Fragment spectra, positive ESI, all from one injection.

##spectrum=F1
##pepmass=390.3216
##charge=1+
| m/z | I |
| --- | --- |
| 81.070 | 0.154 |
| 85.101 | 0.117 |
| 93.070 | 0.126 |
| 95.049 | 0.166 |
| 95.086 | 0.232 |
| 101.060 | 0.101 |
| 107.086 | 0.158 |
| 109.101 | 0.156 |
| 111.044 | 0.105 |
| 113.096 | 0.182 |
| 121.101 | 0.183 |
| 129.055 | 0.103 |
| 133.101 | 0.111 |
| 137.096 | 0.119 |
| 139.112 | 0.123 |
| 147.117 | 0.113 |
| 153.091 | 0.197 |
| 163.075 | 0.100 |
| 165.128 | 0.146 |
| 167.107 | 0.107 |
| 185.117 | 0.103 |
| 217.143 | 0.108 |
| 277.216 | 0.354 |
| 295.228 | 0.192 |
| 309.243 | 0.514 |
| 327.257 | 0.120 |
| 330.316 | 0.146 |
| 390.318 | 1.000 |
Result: Formula candidates: C21H44NO5+, score 0.61. Under C21H44NO5+: main product ions: 309.243 C19H33O3+, 277.216 C18H29O2+, 153.091 C9H13O2+, 95.086 C7H11+. Retention 10.2 min.

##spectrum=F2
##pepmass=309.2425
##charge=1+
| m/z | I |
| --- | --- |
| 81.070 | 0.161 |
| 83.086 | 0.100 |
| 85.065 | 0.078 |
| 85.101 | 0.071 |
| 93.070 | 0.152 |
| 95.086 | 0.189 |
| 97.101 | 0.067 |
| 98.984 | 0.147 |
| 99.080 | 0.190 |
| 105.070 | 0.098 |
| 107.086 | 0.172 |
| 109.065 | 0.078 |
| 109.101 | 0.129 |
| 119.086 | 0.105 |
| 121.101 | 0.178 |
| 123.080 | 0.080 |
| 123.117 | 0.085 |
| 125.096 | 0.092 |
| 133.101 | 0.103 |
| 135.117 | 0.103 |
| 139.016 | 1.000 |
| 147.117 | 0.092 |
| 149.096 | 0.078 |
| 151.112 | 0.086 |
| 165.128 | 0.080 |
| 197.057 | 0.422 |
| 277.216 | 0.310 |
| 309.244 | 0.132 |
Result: Precursor loses CH4O to 277.216. Fragments: 277.216 C18H29O2+, 107.086 C8H11+, 99.080 C6H11O+, 95.086 C7H11+, 93.070 C7H9+, 81.070 C6H9+. Ion formula C19H33O3+; adduct and structure open. Confidence 1.00. Retention 10.2 min.

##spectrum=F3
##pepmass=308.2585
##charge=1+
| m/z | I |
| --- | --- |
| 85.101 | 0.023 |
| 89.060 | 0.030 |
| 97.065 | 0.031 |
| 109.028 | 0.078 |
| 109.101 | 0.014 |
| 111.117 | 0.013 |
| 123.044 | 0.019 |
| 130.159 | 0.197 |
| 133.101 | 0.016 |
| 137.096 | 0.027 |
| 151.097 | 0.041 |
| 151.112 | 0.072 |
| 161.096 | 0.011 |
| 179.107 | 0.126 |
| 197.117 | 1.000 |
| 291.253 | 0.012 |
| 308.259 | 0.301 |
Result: Ion formula probably C19H34NO2+. This scan alone may not settle the call. Some main peaks are unassigned, so the spectrum may be mixed. Retention 10.2 min.

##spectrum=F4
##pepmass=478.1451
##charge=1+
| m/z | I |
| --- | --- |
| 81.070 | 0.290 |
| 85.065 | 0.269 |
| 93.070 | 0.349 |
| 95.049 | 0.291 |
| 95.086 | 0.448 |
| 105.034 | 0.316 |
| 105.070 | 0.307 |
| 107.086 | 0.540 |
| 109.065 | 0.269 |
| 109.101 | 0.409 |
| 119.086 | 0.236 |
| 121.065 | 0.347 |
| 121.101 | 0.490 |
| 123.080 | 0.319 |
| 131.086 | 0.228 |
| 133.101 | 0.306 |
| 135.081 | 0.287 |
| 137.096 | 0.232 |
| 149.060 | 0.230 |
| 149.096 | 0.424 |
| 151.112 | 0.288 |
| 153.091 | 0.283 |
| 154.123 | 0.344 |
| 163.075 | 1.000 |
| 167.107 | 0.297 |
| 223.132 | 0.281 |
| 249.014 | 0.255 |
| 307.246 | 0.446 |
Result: Low-mass fragments fit 154.123 C9H16NO+, 149.096 C10H13O+, 123.080 C8H11O+, 121.065 C8H9O+, 109.101 C8H13+, 107.086 C8H11+, 95.086 C7H11+, 93.070 C7H9+. Formula candidates: C21H24N3O10+, score 0.08. Retention 10.2 min.

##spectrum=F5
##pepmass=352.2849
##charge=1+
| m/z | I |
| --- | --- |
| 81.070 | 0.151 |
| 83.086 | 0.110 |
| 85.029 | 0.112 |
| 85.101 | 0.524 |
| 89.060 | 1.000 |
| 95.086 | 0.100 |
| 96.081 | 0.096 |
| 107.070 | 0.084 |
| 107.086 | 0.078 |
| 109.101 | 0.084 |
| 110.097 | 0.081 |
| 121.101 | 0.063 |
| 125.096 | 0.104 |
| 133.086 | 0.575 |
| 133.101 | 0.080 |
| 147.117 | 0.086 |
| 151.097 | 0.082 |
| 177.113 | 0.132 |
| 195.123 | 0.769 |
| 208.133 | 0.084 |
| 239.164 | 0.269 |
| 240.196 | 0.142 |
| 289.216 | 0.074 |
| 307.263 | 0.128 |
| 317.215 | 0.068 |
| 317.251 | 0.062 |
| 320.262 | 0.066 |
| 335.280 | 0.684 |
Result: Precursor loses CH3NO to 307.263. Fragment formulas: 240.196 C14H26NO2+, 239.164 C14H23O3+, 85.101 C6H13+, 81.070 C6H9+. Ion formula probably C21H38NO3+. Confidence 0.88. Retention 10.3 min.

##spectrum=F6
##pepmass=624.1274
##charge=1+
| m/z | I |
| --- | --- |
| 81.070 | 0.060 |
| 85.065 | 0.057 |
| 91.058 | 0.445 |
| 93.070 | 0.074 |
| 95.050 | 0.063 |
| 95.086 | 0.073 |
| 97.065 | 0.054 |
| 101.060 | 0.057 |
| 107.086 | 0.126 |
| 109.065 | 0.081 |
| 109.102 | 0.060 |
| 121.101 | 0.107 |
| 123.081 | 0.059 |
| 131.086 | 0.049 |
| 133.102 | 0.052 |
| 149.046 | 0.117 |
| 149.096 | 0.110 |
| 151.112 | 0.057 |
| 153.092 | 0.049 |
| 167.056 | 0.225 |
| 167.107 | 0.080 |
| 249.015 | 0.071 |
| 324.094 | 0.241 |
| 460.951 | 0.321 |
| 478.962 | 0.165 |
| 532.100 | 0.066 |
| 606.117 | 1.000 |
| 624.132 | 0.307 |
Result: Precursor loses H2O to 606.117. Low-mass fragments fit 167.107 C10H15O2+, 149.096 C10H13O+, 149.046 C6H5N4O+, 109.065 C7H9O+, 107.086 C8H11+, 95.086 C7H11+, 93.070 C7H9+, 81.070 C6H9+. Retention 10.3 min.

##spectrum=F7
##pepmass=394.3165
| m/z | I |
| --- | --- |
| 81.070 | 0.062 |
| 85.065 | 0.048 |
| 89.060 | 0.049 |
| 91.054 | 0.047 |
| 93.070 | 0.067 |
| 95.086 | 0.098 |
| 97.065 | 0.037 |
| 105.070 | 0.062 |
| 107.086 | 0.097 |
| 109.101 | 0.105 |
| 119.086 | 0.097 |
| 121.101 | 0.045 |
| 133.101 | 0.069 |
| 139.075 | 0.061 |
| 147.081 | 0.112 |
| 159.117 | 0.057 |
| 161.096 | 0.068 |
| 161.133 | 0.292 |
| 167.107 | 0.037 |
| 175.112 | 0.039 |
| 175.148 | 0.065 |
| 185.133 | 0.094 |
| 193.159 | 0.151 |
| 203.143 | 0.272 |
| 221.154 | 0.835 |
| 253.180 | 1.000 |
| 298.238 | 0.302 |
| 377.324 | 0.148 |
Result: Ion formula probably C20H44NO6+. This ion alone may not settle the call. Retention 10.3 min.

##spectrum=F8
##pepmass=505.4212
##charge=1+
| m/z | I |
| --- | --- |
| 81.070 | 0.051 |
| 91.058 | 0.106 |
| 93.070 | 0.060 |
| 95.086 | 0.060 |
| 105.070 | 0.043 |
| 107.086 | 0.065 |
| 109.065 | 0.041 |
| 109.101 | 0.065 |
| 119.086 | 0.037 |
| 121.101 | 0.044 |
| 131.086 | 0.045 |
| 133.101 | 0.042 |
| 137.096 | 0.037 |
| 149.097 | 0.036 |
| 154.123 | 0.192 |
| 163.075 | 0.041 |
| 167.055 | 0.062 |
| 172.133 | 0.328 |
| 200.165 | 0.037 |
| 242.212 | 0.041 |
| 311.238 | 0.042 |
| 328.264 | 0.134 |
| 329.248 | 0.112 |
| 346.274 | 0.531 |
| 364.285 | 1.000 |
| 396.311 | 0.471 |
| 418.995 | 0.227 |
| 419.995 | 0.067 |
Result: Low-mass fragments fit 172.133 C9H18NO2+, 154.123 C9H16NO+, 109.101 C8H13+, 107.086 C8H11+, 95.086 C7H11+, 93.070 C7H9+, 81.070 C6H9+. Retention 10.3 min.

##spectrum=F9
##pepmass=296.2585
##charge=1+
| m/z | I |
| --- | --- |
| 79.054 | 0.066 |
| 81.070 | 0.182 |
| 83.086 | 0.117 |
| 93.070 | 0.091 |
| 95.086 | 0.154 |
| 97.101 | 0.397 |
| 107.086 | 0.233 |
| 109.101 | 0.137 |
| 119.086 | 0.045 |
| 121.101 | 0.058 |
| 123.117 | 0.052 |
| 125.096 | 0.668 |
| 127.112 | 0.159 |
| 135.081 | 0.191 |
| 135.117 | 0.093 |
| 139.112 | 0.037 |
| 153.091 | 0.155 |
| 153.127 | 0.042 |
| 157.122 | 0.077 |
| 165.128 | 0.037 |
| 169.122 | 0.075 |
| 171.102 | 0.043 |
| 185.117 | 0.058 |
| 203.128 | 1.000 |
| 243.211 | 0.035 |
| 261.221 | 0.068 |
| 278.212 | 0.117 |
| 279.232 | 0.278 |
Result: Precursor loses NH3 to 279.232. Ion formula C18H34NO2+; adduct and structure open. Confidence 0.97. Retention 10.3 min.

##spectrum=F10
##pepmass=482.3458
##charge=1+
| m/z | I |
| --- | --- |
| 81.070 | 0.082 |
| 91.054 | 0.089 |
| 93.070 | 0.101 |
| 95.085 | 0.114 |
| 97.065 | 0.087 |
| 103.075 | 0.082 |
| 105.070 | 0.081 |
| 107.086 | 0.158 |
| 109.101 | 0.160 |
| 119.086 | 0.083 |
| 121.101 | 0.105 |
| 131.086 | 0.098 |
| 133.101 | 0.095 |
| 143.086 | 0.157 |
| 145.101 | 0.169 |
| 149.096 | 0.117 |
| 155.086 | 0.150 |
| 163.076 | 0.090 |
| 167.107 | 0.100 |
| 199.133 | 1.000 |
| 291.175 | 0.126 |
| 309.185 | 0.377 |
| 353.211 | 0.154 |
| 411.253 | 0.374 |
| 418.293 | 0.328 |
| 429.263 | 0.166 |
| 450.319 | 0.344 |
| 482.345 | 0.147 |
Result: Precursor loses CH4O to 450.319. Ion formula probably C25H49NNaO6+. This ion alone may not settle the call. Confidence 0.76. Retention 10.3 min.

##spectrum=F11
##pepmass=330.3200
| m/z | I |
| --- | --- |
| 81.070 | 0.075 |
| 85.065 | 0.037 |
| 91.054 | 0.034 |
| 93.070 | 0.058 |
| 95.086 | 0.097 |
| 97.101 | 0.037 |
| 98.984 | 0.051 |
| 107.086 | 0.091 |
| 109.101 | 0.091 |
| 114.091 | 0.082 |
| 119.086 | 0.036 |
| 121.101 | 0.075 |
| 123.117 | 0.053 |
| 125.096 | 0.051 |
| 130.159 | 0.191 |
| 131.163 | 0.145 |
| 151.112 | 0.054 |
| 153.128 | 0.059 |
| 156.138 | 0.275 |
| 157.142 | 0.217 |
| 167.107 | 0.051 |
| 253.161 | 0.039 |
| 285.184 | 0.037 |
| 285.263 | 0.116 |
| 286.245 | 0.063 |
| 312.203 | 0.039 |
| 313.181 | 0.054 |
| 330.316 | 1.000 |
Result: Precursor loses C2H7N to 285.263. Low-mass fragments fit 130.159 C8H20N+, 123.117 C9H15+, 114.091 C6H12NO+, 109.101 C8H13+, 107.086 C8H11+, 95.086 C7H11+, 93.070 C7H9+, 81.070 C6H9+. Retention 10.4 min.

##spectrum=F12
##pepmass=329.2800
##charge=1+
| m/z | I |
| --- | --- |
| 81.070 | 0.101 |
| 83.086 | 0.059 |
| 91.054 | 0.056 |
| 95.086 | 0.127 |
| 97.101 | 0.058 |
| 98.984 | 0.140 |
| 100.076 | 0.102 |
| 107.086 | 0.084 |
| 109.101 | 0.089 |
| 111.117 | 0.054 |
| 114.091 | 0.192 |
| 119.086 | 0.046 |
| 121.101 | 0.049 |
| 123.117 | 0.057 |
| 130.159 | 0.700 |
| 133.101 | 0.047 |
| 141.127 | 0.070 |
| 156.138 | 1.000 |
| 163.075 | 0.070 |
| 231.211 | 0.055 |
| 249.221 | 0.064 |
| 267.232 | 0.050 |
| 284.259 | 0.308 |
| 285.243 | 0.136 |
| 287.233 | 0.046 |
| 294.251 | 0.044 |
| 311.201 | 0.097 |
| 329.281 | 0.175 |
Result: Precursor loses CH3NO to 284.259. Formula candidates: C18H37N2O3+, score 0.59. If right, neutral C18H36N2O3, [M+H]+. Under C18H37N2O3+: fragments: 284.259 C17H34NO2+, 156.138 C9H18NO+, 130.159 C8H20N+, 114.091 C6H12NO+. Retention 10.4 min.

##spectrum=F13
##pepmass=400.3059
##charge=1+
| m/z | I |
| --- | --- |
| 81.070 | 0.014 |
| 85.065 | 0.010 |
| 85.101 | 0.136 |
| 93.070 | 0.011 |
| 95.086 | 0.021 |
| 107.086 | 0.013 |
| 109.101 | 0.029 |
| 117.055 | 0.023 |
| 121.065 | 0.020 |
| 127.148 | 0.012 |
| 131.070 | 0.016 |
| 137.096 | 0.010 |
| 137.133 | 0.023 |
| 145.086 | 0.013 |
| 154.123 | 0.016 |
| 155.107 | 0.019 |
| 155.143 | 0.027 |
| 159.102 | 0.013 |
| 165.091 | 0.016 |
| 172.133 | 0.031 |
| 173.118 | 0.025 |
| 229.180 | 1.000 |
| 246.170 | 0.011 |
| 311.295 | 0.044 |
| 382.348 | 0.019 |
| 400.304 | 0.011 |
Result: Peaks explained: 229.180 C13H25O3+, 85.101 C6H13+. Ion formula probably C22H42NO5+. Confidence 0.55. Retention 10.5 min.

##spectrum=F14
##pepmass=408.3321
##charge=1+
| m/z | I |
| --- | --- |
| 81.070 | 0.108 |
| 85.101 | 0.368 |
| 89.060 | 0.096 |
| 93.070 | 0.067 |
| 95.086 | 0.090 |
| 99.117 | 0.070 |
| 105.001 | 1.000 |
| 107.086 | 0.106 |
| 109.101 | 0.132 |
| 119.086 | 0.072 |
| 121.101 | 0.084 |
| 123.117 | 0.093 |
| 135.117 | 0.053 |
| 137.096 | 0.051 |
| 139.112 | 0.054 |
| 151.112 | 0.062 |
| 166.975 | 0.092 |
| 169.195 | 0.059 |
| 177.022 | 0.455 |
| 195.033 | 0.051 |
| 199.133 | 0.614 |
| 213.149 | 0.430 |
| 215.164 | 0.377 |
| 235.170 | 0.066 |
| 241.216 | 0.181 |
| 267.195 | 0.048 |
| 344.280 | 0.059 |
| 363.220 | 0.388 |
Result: Likely formula C21H42O6 ([M+NH4]+, ion C21H46NO6+). This scan alone may not settle the call. Confidence 0.92. Retention 10.5 min.

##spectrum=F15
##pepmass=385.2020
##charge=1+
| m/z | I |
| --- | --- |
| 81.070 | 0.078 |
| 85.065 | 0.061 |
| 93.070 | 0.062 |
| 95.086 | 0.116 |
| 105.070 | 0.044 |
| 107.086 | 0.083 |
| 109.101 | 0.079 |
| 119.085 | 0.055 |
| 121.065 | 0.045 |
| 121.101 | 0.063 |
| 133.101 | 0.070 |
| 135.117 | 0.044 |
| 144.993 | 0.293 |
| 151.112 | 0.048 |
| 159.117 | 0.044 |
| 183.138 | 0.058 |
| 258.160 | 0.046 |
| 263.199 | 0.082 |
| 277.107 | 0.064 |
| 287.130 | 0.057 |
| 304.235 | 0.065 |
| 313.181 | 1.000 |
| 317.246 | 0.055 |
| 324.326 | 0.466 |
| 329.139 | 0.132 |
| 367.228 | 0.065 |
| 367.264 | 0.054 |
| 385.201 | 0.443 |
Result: Precursor loses C4H8 to 329.139. Fragments: 329.139 C14H26NaO5S+, 313.181 C15H30NaO3S+, 144.993 C3H6NaO3S+. Likely formula C18H34O5S ([M+Na]+, ion C18H34NaO5S+). Confidence 0.79. Retention 10.6 min.

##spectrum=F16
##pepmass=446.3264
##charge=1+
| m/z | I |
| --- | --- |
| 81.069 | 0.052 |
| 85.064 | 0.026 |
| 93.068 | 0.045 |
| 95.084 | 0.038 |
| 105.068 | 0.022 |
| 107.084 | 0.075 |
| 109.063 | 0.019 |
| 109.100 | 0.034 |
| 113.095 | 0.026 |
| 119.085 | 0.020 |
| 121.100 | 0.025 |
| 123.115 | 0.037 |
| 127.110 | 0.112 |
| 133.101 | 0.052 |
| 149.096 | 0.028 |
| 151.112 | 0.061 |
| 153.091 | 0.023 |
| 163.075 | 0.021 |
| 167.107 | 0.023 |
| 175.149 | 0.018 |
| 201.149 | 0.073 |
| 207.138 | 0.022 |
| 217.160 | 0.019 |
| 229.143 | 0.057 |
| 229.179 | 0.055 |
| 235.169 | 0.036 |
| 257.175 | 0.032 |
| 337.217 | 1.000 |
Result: Low-mass fragments fit 151.112 C10H15O+, 133.101 C10H13+. Formula candidates: C27H44NO4+, score 0.27. Retention 10.7 min.

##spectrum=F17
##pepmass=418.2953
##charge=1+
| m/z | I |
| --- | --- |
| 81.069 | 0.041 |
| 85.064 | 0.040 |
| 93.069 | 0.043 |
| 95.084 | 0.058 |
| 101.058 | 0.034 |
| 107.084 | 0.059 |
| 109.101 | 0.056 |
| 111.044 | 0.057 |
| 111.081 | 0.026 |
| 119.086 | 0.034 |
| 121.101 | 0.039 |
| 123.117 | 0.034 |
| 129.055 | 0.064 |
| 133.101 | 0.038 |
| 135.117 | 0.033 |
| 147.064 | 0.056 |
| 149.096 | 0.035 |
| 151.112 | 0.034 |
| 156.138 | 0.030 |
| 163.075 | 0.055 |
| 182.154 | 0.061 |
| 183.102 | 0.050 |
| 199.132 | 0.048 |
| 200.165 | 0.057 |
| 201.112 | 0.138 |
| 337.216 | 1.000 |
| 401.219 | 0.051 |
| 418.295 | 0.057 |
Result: Assigned ions: 337.216 C23H29O2+, 201.112 C10H17O4+, 182.154 C11H20NO+, 129.055 C6H9O3+. Ion formula probably C25H40NO4+. Confidence 0.84. Retention 10.7 min.

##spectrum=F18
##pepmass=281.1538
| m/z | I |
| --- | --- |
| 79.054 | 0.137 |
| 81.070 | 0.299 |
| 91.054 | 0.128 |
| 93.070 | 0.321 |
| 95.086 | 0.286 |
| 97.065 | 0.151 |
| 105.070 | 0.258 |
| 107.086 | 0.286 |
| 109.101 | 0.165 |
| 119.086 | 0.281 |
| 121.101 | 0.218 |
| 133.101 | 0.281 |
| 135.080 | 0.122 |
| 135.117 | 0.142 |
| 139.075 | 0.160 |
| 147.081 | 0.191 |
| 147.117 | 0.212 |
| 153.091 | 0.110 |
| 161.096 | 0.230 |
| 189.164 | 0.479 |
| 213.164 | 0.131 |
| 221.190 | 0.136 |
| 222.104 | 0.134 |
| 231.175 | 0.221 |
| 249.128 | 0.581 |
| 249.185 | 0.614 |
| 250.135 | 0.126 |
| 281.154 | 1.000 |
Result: Precursor loses CH4O to 249.128. Peaks explained: 249.128 C18H17O+, 119.086 C9H11+, 107.086 C8H11+, 95.086 C7H11+, 93.070 C7H9+, 81.070 C6H9+. Ion formula C19H21O2+; adduct and structure open. Confidence 0.97. Retention 10.8 min.

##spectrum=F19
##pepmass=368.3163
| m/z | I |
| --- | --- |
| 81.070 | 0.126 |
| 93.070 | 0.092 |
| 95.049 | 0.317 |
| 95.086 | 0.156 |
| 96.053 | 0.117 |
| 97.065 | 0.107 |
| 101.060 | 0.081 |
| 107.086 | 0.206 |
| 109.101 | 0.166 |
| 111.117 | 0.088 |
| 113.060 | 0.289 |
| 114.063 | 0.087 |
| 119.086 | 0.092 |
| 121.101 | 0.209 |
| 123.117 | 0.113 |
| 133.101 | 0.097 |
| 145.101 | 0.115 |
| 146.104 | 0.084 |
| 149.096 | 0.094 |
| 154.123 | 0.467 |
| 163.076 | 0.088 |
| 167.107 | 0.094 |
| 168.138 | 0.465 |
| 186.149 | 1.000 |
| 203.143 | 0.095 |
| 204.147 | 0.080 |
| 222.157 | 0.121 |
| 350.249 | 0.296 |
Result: Main product ions: 186.149 C10H20NO2+, 168.138 C10H18NO+, 154.123 C9H16NO+, 95.049 C6H7O+. Likely formula C22H41NO3 ([M+H]+, ion C22H42NO3+). Confidence 0.89. Retention 10.9 min.

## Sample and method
Source given for the study: environmental samples
Mass spectrometer: Q Exactive
Study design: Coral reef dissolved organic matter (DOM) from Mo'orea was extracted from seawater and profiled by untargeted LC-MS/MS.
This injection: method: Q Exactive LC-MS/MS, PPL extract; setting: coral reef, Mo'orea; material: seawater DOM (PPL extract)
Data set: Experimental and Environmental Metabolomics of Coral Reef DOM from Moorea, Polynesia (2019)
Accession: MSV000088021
